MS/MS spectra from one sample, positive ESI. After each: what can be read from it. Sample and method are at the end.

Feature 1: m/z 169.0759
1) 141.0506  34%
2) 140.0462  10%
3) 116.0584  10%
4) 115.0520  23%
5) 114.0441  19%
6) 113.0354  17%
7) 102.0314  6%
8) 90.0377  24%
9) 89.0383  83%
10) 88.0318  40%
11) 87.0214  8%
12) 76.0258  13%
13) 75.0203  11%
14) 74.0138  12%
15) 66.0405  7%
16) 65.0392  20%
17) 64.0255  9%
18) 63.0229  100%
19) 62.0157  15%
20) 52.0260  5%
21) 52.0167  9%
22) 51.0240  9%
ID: Tentatively Norharman, c1ccc2c(c1)[nH]c1cnccc12 (C11H8N2, [M+H]+). Estimated probability 0.53. RT = 1.6 min.
Candidates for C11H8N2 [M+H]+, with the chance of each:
Norharman, c1ccc2c(c1)[nH]c1cnccc12 (53%)
C1=Cc2c[nH]c3cccc(c23)C=N1 (4%)
none of these (43%)
Annotated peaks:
m/z 51.0240 C4H3+
m/z 52.0167 C3H2N+
m/z 63.0229 C5H3+
m/z 65.0392 C5H5+
m/z 89.0383 C7H5+ loss of C4H4N2

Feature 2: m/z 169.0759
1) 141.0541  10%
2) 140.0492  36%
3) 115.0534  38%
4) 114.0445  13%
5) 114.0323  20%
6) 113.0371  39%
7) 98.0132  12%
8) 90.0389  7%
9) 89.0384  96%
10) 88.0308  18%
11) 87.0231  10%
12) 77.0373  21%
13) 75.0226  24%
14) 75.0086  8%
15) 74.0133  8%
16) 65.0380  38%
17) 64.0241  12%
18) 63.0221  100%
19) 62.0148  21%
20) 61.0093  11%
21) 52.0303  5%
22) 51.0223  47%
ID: Tentatively Norharman, c1ccc2c(c1)[nH]c1cnccc12 (C11H8N2, [M+H]+). Estimated probability 0.53. RT = 1.6 min.
Candidates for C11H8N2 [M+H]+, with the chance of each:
Norharman, c1ccc2c(c1)[nH]c1cnccc12 (53%)
C1=Cc2c[nH]c3cccc(c23)C=N1 (4%)
none of these (43%)
Annotated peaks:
m/z 51.0223 C4H3+
m/z 63.0221 C5H3+
m/z 65.0380 C5H5+
m/z 77.0373 C6H5+ loss of C5H4N2
m/z 89.0384 C7H5+ loss of C4H4N2
m/z 113.0371 C9H5+ loss of C2H4N2
m/z 115.0534 C9H7+ loss of C2H2N2
m/z 140.0492 C10H6N+ loss of CH3N

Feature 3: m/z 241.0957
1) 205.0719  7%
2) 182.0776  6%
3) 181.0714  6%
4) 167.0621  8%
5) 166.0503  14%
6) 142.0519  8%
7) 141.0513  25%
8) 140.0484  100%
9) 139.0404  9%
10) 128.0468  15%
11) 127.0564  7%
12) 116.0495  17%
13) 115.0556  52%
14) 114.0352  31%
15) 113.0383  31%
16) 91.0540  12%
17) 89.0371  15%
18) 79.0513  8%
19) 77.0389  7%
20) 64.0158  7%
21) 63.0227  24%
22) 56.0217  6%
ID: Tentative composition C14H13N2O2+. This scan alone may not settle the call. Estimated probability 0.71. RT = 1.6 min.
Candidates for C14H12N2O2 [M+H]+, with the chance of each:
CCOC(=O)c1cc2c(cn1)[nH]c1ccccc12 (21%)
ethyl (E)-2-cyano-3-(1H-indol-3-yl)prop-2-enoate, CCOC(=O)C(C#N)=Cc1c[nH]c2ccccc12 (3%)
none of these (76%)
Annotated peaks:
m/z 63.0227 C5H3+
m/z 77.0389 C6H5+
m/z 89.0371 C7H5+
m/z 91.0540 C7H7+
m/z 113.0383 C9H5+
m/z 116.0495 C8H6N+
m/z 140.0484 C10H6N+

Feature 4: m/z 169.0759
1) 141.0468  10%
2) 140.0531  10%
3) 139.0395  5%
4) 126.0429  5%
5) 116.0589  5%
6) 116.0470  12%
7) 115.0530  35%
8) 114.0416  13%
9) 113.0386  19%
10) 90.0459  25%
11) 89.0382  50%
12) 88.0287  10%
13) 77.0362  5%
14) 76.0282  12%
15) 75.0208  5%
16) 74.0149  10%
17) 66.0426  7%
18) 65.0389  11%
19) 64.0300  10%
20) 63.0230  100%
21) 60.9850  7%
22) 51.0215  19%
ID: Tentatively Norharman, c1ccc2c(c1)[nH]c1cnccc12 (C11H8N2, [M+H]+). Estimated probability 0.52. RT = 1.6 min.
Candidates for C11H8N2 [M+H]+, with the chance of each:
Norharman, c1ccc2c(c1)[nH]c1cnccc12 (52%)
C1=Cc2c[nH]c3cccc(c23)C=N1 (4%)
none of these (44%)
Annotated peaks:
m/z 51.0215 C4H3+
m/z 63.0230 C5H3+
m/z 65.0389 C5H5+
m/z 89.0382 C7H5+ loss of C4H4N2
m/z 113.0386 C9H5+ loss of C2H4N2
m/z 115.0530 C9H7+ loss of C2H2N2

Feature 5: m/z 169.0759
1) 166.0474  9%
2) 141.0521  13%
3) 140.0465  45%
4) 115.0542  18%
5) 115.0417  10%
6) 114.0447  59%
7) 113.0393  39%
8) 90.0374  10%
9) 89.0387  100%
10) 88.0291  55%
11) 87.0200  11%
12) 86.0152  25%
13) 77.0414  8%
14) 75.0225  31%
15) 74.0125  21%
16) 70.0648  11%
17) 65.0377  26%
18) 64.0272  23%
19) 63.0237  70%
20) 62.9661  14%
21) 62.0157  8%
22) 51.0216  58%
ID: Tentatively Norharman, c1ccc2c(c1)[nH]c1cnccc12 (C11H8N2, [M+H]+). Estimated probability 0.52. RT = 1.6 min.
Candidates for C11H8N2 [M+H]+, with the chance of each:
Norharman, c1ccc2c(c1)[nH]c1cnccc12 (52%)
C1=Cc2c[nH]c3cccc(c23)C=N1 (4%)
none of these (44%)
Annotated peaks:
m/z 51.0216 C4H3+
m/z 63.0237 C5H3+
m/z 65.0377 C5H5+
m/z 89.0387 C7H5+ loss of C4H4N2
m/z 113.0393 C9H5+ loss of C2H4N2
m/z 115.0542 C9H7+ loss of C2H2N2

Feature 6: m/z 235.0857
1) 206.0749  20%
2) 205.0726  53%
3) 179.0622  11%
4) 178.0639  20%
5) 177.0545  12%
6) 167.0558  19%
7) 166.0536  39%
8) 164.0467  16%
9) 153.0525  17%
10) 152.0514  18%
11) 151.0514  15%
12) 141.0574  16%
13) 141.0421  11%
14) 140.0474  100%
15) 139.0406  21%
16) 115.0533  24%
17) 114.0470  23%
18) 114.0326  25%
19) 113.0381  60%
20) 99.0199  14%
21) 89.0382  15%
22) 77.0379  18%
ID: Likely formula C15H10N2O ([M+H]+, ion C15H11N2O+). Estimated probability 0.74. RT = 1.6 min.
Annotated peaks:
m/z 77.0379 C6H5+
m/z 89.0382 C7H5+
m/z 113.0381 C9H5+
m/z 115.0533 C9H7+
m/z 140.0474 C10H6N+ loss of C5H5NO
m/z 178.0639 C13H8N+ loss of C2H3NO

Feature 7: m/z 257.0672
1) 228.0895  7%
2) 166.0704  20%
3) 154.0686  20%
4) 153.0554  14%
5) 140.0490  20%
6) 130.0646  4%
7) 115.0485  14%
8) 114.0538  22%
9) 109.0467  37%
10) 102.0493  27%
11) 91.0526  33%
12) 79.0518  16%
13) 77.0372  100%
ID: Ion formula C15H10N2NaO+; adduct and structure open. This ion alone may not settle the call. RT = 1.7 min

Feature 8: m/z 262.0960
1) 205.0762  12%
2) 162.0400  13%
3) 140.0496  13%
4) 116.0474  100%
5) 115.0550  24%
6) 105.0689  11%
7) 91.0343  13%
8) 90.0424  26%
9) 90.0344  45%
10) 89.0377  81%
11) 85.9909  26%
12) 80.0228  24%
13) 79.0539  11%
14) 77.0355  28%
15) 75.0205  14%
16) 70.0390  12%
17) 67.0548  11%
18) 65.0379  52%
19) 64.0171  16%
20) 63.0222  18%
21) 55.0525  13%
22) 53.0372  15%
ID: Tentative composition C16H12N3O+. This ion alone may not settle the call. Estimated probability 0.74. RT = 1.7 min.
Annotated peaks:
m/z 53.0372 C4H5+
m/z 63.0222 C5H3+
m/z 64.0171 C4H2N+
m/z 65.0379 C5H5+
m/z 79.0539 C6H7+
m/z 80.0228 C3H2N3+
m/z 89.0377 C7H5+
m/z 90.0344 C6H4N+
m/z 115.0550 C9H7+
m/z 140.0496 C10H6N+
m/z 205.0762 C14H9N2+ loss of C2H3NO

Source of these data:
Source: Antarctic bacteria
Instrument: Agilent QTOF
Study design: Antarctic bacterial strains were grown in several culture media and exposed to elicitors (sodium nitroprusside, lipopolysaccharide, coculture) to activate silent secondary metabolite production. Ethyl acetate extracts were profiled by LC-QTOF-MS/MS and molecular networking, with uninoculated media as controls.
Medium: M2
Data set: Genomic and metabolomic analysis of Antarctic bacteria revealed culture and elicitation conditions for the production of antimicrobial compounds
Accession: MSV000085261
